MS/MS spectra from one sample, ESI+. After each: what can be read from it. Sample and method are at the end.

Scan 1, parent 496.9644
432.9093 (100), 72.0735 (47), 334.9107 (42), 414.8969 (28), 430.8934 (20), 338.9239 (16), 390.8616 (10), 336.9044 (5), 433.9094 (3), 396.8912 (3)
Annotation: Likely inorganic or metal-containing ion. Eluted at 94 s.

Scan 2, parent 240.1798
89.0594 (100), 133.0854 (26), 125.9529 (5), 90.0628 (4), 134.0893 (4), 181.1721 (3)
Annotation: Unknown. Eluted at 58 s.

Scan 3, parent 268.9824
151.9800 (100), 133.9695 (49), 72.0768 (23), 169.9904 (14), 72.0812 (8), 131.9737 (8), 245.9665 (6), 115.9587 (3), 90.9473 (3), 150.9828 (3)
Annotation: Likely inorganic or metal-containing ion. Eluted at 83 s.

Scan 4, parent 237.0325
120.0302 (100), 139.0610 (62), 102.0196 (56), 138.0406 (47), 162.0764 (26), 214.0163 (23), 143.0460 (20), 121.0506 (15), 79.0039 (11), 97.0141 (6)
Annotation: No annotation. Eluted at 47 s.

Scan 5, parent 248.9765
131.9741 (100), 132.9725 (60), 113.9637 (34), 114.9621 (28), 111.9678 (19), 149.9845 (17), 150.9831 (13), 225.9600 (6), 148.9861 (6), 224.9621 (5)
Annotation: Likely inorganic or metal-containing ion. Eluted at 185 s.

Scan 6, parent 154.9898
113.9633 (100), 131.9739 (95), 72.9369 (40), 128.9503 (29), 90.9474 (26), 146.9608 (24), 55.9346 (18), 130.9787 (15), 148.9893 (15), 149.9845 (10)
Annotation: Likely inorganic or metal-containing ion. Eluted at 67 s.

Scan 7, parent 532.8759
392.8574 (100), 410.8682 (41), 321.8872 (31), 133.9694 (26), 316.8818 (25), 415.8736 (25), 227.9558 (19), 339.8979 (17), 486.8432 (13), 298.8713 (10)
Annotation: Likely inorganic or metal-containing ion. Eluted at 145 s.

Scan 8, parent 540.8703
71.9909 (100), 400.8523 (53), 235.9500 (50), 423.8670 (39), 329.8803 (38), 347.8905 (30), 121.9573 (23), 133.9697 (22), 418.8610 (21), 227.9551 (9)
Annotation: Likely inorganic or metal-containing ion. Eluted at 93 s.

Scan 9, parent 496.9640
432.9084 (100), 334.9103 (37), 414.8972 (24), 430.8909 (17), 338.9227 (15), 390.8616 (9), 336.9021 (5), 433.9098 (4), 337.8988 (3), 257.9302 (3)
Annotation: Likely inorganic or metal-containing ion. Eluted at 140 s.

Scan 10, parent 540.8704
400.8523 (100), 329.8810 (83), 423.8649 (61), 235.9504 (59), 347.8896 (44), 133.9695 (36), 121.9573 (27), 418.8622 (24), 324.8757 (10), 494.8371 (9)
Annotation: Likely inorganic or metal-containing ion. Eluted at 137 s.

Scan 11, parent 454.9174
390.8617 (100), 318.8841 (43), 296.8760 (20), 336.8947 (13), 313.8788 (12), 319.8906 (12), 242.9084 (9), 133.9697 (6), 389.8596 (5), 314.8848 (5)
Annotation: Likely inorganic or metal-containing ion. Eluted at 101 s.

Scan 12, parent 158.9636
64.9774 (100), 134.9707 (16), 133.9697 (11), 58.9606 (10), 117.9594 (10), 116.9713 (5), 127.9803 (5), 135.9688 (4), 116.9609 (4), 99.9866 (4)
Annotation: Likely inorganic or metal-containing ion. Eluted at 47 s.

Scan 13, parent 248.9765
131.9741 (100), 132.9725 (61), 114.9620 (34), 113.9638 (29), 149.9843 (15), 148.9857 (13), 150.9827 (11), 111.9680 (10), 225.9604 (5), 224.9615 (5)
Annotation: Likely inorganic or metal-containing ion. Eluted at 77 s.

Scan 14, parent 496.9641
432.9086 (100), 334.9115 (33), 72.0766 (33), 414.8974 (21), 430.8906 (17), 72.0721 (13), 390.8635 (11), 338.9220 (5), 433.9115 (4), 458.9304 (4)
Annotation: Likely inorganic or metal-containing ion. Eluted at 72 s.

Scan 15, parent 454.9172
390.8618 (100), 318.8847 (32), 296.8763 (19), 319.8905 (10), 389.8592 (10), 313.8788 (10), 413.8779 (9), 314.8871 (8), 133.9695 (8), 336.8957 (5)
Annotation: Likely inorganic or metal-containing ion. Eluted at 181 s.

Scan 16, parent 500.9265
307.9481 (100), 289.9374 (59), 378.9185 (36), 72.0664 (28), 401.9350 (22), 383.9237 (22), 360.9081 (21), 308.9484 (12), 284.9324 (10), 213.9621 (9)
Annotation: Likely inorganic or metal-containing ion. Eluted at 42 s.

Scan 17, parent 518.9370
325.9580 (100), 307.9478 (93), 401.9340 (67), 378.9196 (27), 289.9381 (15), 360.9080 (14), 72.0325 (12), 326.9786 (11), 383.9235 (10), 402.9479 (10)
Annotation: Likely inorganic or metal-containing ion. Eluted at 44 s.

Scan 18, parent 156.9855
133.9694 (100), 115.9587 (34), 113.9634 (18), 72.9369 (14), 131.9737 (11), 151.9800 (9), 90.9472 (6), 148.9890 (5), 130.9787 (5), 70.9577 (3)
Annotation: Likely inorganic or metal-containing ion. Eluted at 156 s.

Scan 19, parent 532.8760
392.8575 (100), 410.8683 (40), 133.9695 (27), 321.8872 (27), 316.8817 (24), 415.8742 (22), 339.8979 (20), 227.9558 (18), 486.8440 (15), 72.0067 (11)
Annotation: Likely inorganic or metal-containing ion. Eluted at 86 s.

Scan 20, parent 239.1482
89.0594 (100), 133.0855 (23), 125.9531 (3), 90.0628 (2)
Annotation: Likely pentaethylene glycol, OCCOCCOCCOCCOCCO (C10H22O6, [M+H]+). Likely class: Organooxygen compounds. Eluted at 59 s.
Candidates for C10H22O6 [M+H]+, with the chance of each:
pentaethylene glycol, OCCOCCOCCOCCOCCO 0.88
other 0.12
Peaks:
m/z 89.0594 C4H9O2+ (piece *CCOCCO)
m/z 133.0855 C6H13O3+ (piece *CCOCCOCCO)

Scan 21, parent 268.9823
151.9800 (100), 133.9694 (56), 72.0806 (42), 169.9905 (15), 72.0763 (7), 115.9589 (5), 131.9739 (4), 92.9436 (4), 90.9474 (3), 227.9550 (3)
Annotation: Likely inorganic or metal-containing ion. Eluted at 197 s.

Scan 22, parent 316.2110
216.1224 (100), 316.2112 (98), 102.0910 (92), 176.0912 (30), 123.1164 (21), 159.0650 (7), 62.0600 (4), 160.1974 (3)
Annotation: Tentatively COC(=O)CCC(=O)OCCN1C(C)(C)CC(O)CC1(C)C (C16H29NO5, [M+H]+). Likely class: Fatty Acyls. Eluted at 54 s.
Candidates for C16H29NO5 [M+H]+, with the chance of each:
COC(=O)CCC(=O)OCCN1C(C)(C)CC(O)CC1(C)C 0.61
C=C(CC(=O)OC)OOCCN1C(C)(C)CC(O)CC1(C)C 0.07
COC(=O)CCC(=O)OCCN1C(C)(C)CCC(O)C1(C)C 0.05
other 0.27
Peaks:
m/z 62.0600 C2H8NO+
m/z 102.0910 C5H12NO+
m/z 123.1164 C9H15+
m/z 159.0650 C7H11O4+
m/z 176.0912 C7H14NO4+
m/z 216.1224 C10H18NO4+
m/z 316.2112 C16H30NO5+ (precursor)

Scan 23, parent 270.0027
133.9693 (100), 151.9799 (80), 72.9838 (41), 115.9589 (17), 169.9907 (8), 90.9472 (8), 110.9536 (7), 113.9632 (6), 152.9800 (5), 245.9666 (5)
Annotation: Likely inorganic or metal-containing ion. Eluted at 145 s.

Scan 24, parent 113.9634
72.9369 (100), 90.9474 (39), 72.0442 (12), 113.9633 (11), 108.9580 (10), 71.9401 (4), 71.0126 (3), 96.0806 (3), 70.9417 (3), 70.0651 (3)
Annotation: Likely inorganic or metal-containing ion. Eluted at 47 s.

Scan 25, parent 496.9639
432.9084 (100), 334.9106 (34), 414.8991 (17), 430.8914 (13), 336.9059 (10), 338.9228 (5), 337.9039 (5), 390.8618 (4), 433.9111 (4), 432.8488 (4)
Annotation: Likely inorganic or metal-containing ion. Eluted at 197 s.

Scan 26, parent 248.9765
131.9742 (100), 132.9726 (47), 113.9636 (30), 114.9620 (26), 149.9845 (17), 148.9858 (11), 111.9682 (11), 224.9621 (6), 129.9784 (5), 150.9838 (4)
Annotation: Likely inorganic or metal-containing ion. Eluted at 99 s.

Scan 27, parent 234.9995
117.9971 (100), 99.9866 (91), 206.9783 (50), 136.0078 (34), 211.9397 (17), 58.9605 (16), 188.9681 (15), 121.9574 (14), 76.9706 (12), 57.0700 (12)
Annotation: Likely inorganic or metal-containing ion. Eluted at 142 s.

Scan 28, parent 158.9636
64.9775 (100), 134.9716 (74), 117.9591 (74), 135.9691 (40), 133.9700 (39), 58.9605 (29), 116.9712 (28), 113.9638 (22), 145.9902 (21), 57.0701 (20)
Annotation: Likely inorganic or metal-containing ion. Eluted at 150 s.

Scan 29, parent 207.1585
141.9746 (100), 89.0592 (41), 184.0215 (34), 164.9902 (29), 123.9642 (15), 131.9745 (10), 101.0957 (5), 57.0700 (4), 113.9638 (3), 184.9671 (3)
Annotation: Best ion formula, uncertain: C10H23O4+. The call may need more than this one scan. Some main peaks are unassigned, so the spectrum may be mixed. Eluted at 122 s.

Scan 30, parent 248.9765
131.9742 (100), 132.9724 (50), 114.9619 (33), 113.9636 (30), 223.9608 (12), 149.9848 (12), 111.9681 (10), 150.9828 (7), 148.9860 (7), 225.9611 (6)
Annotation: Likely inorganic or metal-containing ion. Eluted at 137 s.

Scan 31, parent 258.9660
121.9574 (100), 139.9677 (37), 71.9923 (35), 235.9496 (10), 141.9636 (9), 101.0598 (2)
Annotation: Likely inorganic or metal-containing ion. Eluted at 93 s.

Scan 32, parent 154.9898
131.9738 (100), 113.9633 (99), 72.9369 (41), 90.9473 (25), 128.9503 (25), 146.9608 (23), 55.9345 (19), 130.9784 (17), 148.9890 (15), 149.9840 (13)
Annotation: Likely inorganic or metal-containing ion. Eluted at 116 s.

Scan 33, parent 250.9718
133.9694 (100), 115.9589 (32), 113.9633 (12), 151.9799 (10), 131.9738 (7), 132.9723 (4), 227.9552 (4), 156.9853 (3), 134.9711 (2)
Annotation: Likely inorganic or metal-containing ion. Eluted at 143 s.

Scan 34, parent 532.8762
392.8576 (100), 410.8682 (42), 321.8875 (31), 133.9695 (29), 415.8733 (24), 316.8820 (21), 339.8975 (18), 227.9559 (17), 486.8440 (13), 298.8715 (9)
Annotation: Likely inorganic or metal-containing ion. Eluted at 122 s.

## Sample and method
Instrument: Q Exactive Plus
Run type: standard
Title: Staphylococcus aureus lipopeptides
